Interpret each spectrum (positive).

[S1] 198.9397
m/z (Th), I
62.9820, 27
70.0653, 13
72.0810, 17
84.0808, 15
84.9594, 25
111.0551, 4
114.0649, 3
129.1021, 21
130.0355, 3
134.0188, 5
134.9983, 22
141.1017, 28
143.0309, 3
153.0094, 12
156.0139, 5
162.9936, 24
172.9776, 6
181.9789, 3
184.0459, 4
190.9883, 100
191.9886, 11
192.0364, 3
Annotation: No confident match or formula. Retention time: 0.2 min.

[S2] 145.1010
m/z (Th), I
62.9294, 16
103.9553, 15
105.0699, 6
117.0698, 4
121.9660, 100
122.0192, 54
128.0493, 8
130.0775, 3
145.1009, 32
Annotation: Best ion formula, uncertain: C11H13+. Possibly formed in the source. Some main peaks are unassigned, so the spectrum may be mixed. Retention time: 5.5 min.

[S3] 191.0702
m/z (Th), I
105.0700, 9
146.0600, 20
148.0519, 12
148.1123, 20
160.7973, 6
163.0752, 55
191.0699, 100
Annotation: Likely 3,4-Dimethoxycinnamic acid, COc1ccc(C=CC(=O)O)cc1OC (C11H12O4, [M+H-H2O]+). Likely class: Cinnamic acids and derivatives. Retention time: 2.6 min.
Annotated peaks: 191.0699 = C11H11O3+ (precursor); 163.0752 = C10H11O2+ (loss of CO); 148.0519 = C9H8O2+•; 105.0700 = C8H9+ (loss of C3H2O3)
Chance of each structure for C11H12O4 [M+H-H2O]+: 3,4-Dimethoxycinnamic acid, COc1ccc(C=CC(=O)O)cc1OC, p=81%; not listed, p=19%

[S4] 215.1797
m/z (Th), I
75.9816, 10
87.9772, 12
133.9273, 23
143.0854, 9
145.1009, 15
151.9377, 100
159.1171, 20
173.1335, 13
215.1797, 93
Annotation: Ion formula C16H23+; adduct and structure open. A better scan would help confirm this. Retention time: 6.4 min.

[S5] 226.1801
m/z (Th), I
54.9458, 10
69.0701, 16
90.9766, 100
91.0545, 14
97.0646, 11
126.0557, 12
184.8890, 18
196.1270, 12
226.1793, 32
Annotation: Best ion formula, uncertain: C13H24NO2+. A better scan would help confirm this. Retention time: 8.2 min.

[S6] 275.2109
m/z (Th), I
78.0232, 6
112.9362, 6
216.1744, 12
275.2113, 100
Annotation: Likely formula C17H26N2O ([M+H]+, ion C17H27N2O+). A better scan would help confirm this. Retention time: 8.7 min.
Annotated peaks: 275.2113 = C17H27N2O+ (precursor); 216.1744 = C15H22N+ (loss of C2H5NO)

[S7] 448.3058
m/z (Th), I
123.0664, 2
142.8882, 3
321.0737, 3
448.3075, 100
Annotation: Best ion formula, uncertain: C26H42NO5+. Another ion of the same compound would help confirm this. Retention time: 4.4 min.

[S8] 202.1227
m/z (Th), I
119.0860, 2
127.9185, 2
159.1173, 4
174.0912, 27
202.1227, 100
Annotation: Likely formula C13H15NO ([M+H]+, ion C13H16NO+). Retention time: 3.0 min.
Annotated peaks: 202.1227 = C13H16NO+ (precursor); 174.0912 = C11H12NO+ (loss of C2H4); 159.1173 = C12H15+ (loss of HNCO); 119.0860 = C9H11+ (loss of C4H5NO)

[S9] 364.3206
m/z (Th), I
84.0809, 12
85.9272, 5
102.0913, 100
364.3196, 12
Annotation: Ion formula C23H42NO2+; adduct and structure open. Retention time: 7.8 min.
Annotated peaks: 364.3196 = C23H42NO2+ (precursor); 102.0913 = C5H12NO+; 84.0809 = C5H10N+
Chance of each structure for C23H42NO2 [M]+: benzoxonium chloride, CCCCCCCCCCCC[N+](CCO)(CCO)Cc1ccccc1, p=26%; not listed, p=74%

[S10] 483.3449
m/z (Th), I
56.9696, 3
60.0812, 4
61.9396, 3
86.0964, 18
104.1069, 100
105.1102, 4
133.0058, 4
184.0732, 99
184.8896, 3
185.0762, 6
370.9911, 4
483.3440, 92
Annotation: By mass alone: 104.1069 C5H14NO+, 86.0964 C5H12N+. Commonly read as 104.1069 (choline), though other structures fit. Retention time: 5.9 min.

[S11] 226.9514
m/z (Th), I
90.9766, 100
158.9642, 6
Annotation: Reads as salt cluster ion (C3HO4F3Na3+). Retention time: 11.8 min.

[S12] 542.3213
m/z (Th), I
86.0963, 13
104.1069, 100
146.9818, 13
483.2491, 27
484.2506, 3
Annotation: Likely formula C26H50NO7P ([M+Na]+, ion C26H50NNaO7P+). Likely class: Glycerophospholipids. Retention time: 6.0 min.
Annotated peaks: 483.2491 = C23H41NaO7P+ (loss of C3H9N); 146.9818 = C2H5NaO4P+; 104.1069 = C5H14NO+; 86.0963 = C5H12N+

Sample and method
Organism or sample type: Rattus
Instrument: Q Exactive
Preparation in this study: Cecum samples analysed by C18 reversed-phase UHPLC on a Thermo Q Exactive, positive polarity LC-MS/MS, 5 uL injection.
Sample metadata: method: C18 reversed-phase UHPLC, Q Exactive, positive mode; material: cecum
Project: SEED - Rat Cecum
